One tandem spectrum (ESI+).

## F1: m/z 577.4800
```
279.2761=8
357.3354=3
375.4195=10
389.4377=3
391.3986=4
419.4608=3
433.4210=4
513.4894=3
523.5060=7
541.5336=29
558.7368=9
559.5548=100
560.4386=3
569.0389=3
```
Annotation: The ion is C36H65O5+. This scan alone may not settle the call. Much of the strong signal is not assigned to this ion. Eluted at 538 s.

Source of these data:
Organism: Homo sapiens
MS platform: LTQ Velos ETD
Sample metadata: clinical group: undiagnosed disease network participant (proband or relative); method: LC-MS/MS lipidomics positive mode; material: blood plasma
Project: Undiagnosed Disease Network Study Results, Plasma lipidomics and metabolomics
